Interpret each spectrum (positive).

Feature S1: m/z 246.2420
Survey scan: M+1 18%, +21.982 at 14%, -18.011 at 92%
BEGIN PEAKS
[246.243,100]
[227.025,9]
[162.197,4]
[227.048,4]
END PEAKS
Tentative composition C14H32NO2+. It comes off at 21 s. Collision energy 25.

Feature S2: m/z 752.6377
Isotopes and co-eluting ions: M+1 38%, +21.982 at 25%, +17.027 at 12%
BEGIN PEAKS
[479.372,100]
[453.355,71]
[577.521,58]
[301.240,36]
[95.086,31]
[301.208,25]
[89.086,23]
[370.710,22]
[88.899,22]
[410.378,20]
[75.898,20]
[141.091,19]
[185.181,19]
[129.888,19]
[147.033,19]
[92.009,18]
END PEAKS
Tentative composition C45H86NO7+. It comes off at 22 s. Collision energy 25.

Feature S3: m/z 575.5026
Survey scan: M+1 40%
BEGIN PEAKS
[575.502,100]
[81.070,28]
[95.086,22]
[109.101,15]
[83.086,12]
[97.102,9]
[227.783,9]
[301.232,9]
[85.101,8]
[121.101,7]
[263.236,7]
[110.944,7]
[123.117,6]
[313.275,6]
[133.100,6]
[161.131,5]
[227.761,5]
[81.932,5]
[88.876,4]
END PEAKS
Tentative composition C37H67O4+. It comes off at 22 s. Collision energy 25.
Peak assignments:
81.070 C6H9+
83.086 C6H11+
85.101 C6H13+
95.086 C7H11+
97.102 C7H13+
109.101 C8H13+
121.101 C9H13+
123.117 C9H15+
313.275 C19H37O3+
575.502 C37H67O4+ (precursor)

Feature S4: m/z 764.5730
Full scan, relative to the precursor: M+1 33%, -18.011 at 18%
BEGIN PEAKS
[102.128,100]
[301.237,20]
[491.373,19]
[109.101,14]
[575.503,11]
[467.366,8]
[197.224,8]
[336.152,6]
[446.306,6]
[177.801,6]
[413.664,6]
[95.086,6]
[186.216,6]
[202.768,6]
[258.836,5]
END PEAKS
Fragments with one fitting formula: 109.101 C8H13+, 102.128 C6H16N+, 95.086 C7H11+. It comes off at 23 s. Collision energy 25.

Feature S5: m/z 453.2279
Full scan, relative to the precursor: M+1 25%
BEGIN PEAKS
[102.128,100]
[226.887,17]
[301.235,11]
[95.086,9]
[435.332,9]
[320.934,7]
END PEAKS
Fragments with one fitting formula: 102.128 C6H16N+, 95.086 C7H11+. It comes off at 26 s. Collision energy 25.

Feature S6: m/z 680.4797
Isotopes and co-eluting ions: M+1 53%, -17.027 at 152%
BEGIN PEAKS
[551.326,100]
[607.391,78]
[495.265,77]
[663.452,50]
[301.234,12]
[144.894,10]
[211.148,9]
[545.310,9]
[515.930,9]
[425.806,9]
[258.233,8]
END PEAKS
Composition C42H67NO4P+; not identified further. Another ion of the same compound would help confirm this. It comes off at 26 s. Collision energy 25.

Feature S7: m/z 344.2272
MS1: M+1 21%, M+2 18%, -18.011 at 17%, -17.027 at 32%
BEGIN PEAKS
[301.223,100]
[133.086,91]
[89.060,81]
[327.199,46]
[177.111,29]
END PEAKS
Composition C14H34NO8+; not identified further. It comes off at 27 s. Collision energy 25.

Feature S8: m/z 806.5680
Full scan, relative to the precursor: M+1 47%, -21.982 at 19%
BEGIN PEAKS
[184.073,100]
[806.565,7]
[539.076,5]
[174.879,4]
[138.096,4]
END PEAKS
Likely formula C46H80NO8P ([M+H]+, ion C46H81NO8P+). Likely class: Glycerophospholipids. (p = 0.88). It comes off at 31 s. Collision energy 25.
Peak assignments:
184.073 C5H15NO4P+
806.565 C46H81NO8P+ (precursor)

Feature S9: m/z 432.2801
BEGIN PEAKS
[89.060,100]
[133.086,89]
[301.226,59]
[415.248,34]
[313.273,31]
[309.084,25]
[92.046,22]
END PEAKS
Tentative composition C18H42NO10+. (p = 0.71) The spectrum may be mixed. It comes off at 33 s. Collision energy 25.
Peak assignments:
89.060 C4H9O2+
133.086 C6H13O3+

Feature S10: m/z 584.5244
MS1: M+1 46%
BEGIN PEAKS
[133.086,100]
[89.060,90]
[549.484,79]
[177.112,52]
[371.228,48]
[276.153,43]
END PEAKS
Tentative composition C35H70NO5+. (p = 0.84). It comes off at 33 s. Collision energy 25.

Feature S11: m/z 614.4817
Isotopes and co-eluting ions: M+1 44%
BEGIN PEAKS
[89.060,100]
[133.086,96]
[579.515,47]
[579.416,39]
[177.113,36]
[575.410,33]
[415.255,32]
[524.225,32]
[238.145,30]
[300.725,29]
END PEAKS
Tentative composition C31H68NO10+. (p = 0.61). It comes off at 37 s. Collision energy 25.
Peak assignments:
89.060 C4H9O2+
133.086 C6H13O3+
177.113 C8H17O4+
238.145 C13H20NO3+
415.255 C18H39O10+

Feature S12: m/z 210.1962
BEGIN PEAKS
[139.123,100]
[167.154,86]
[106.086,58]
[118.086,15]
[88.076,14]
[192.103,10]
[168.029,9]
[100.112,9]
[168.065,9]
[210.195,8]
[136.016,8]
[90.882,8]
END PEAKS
Tentative composition C12H24N3+. This spectrum alone may not be enough to confirm it. (p = 0.81) The spectrum may be mixed. It comes off at 37 s. Collision energy 25.
Peak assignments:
100.112 C6H14N+
139.123 C8H15N2+ (C4H9N lost)
167.154 C10H19N2+ (C2H5N lost)
210.195 C12H24N3+ (precursor)

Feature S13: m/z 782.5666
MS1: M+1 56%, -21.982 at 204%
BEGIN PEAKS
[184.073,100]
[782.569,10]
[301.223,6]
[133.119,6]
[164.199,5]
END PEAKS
Likely formula C44H80NO8P ([M+H]+, ion C44H81NO8P+). Likely class: Glycerophospholipids. (p = 0.87). It comes off at 41 s. Collision energy 25.
Peak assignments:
184.073 C5H15NO4P+
782.569 C44H81NO8P+ (precursor)

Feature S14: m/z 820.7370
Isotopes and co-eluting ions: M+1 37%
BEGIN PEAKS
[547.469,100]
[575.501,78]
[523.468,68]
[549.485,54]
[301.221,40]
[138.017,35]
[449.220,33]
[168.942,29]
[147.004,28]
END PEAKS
Composition C51H98NO6+; not identified further. A better scan would help confirm this. It comes off at 44 s. Collision energy 25.

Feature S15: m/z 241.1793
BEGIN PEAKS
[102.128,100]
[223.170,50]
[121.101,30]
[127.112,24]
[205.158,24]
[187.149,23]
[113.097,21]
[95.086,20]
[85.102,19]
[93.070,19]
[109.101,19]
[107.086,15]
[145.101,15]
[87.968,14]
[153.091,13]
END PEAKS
Composition C14H25O3+; not identified further. (p = 0.99) The spectrum may be mixed. It comes off at 45 s. Collision energy 25.
Peak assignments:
85.102 C6H13+
93.070 C7H9+
95.086 C7H11+
107.086 C8H11+
109.101 C8H13+
113.097 C7H13O+
121.101 C9H13+
127.112 C8H15O+
145.101 C11H13+ (C3H12O3 lost)
153.091 C9H13O2+ (C5H12O lost)
187.149 C14H19+ (3 H2O lost)
205.158 C14H21O+ (2 H2O lost)
223.170 C14H23O2+ (H2O lost)

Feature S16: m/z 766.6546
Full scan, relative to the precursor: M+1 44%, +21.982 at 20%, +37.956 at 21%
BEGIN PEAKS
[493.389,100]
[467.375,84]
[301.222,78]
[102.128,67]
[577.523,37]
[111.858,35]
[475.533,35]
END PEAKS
Composition C46H88NO7+; not identified further. Likely class: Glycerolipids. A better scan would help confirm this. (p = 0.98). It comes off at 45 s. Collision energy 25.
Peak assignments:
467.375 C28H51O5+
493.389 C30H53O5+

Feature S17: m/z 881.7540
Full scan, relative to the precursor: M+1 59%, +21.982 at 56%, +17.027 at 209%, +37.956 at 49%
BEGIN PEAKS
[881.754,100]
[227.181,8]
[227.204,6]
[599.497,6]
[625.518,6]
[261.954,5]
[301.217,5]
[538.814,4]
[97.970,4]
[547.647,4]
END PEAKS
Composition C55H102NaO6+; not identified further. A better scan would help confirm this. It comes off at 47 s. Collision energy 25.

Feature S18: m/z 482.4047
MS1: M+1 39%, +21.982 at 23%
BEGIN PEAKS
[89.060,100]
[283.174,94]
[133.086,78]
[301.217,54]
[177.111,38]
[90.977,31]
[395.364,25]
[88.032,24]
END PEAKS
Composition C25H56NO7+; not identified further. A better scan would help confirm this. It comes off at 47 s. Collision energy 25.

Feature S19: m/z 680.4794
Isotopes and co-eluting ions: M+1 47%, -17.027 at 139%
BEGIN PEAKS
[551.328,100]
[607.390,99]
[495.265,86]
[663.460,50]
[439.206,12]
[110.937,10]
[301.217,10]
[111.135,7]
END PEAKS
Likely Tris(2,4-di-tert-butylphenyl)phosphate, CC(C)(C)c1ccc(OP(=O)(Oc2ccc(C(C)(C)C)cc2C(C)(C)C)Oc2ccc(C(C)(C)C)cc2C(C)(C)C)c(C(C)(C)C)c1 or a close isomer (C42H63O4P, [M+NH4]+). Likely class: Organic phosphoric acids and derivatives. (p = 0.76). It comes off at 47 s. Collision energy 25.
Peak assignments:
439.206 C26H32O4P+
495.265 C30H40O4P+
551.328 C34H48O4P+
607.390 C38H56O4P+ (C4H11N lost)
Possible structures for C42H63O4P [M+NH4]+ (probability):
Tris(2,4-di-tert-butylphenyl)phosphate, CC(C)(C)c1ccc(OP(=O)(Oc2ccc(C(C)(C)C)cc2C(C)(C)C)Oc2ccc(C(C)(C)C)cc2C(C)(C)C)c(C(C)(C)C)c1 (0.35)
tris(3,5-ditert-butylphenyl) phosphate, CC(C)(C)c1cc(OP(=O)(Oc2cc(C(C)(C)C)cc(C(C)(C)C)c2)Oc2cc(C(C)(C)C)cc(C(C)(C)C)c2)cc(C(C)(C)C)c1 (0.04)
other (0.61)

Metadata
Mass spectrometer: Thermo Q Exactive Plus Orbitrap
This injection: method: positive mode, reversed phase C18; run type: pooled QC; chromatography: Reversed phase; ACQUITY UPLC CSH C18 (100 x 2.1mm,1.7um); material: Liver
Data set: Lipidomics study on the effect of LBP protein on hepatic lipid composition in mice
